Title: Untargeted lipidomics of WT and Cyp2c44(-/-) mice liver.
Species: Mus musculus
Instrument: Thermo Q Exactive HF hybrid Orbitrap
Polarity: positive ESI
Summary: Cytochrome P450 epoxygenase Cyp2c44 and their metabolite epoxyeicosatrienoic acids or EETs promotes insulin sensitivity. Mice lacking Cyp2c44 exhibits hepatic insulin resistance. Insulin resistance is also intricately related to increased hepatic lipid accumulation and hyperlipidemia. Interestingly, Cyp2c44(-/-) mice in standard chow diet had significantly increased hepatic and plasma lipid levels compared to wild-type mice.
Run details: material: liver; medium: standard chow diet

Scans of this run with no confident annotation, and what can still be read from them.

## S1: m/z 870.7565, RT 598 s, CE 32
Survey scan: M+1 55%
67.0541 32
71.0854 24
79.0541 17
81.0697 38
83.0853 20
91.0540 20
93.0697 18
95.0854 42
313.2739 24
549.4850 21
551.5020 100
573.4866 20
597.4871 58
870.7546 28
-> Tentative composition C53H101NNaO6+. Another ion of the same compound would help confirm this.

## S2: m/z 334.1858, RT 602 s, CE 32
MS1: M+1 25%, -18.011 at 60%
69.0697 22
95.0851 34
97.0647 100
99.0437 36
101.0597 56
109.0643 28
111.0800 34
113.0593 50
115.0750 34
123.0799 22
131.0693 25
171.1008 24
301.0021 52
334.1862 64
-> Main product ions: 115.0750 C6H11O2+, 113.0593 C6H9O2+, 101.0597 C5H9O2+, 99.0437 C5H7O2+, 97.0647 C6H9O+, 95.0851 C7H11+. Ion C15H28NO7+, likely [M+NH4]+ of C15H24O7; structure open.

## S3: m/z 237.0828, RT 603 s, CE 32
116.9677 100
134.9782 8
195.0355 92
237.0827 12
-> Likely calcium adduct ion: CaC8H21O3S+.

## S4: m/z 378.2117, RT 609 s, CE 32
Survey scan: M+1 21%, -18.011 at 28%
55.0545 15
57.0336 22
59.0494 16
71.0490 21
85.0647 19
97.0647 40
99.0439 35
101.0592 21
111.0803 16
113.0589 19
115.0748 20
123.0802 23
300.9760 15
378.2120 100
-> Tentative composition C17H32NO8+. A better scan would help confirm this.

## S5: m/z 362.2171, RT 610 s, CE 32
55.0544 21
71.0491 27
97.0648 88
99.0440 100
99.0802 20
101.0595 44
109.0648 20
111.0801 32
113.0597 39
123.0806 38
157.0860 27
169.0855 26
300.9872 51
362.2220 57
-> Low-mass fragments fit 157.0860 C8H13O3+, 55.0544 C4H7+.

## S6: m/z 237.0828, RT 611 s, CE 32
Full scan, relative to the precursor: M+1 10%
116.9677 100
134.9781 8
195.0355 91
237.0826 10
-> Likely calcium adduct ion: CaC8H21O3S+.

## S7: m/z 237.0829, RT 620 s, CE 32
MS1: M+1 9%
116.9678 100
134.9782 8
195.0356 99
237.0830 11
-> Likely calcium adduct ion: CaC8H21O3S+.

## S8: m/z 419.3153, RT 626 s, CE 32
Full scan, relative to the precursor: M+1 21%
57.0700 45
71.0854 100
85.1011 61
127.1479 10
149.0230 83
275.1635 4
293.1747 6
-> Ion C26H43O4+, likely [M+H]+ of C26H42O4; structure open.
Structure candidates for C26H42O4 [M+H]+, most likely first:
  Diisononyl phthalate, CC(C)CCCCCCOC(=O)c1ccccc1C(=O)OCCCCCCC(C)C, p=0.30
  Bis(3,5,5-trimethylhexyl) phthalate, CC(CCOC(=O)c1ccccc1C(=O)OCCC(C)CC(C)(C)C)CC(C)(C)C, p=0.05
  bis(2,4-dimethylheptyl) benzene-1,2-dicarboxylate, CCCC(C)CC(C)COC(=O)c1ccccc1C(=O)OCC(C)CC(C)CCC, p=0.03
  something else, p=0.62
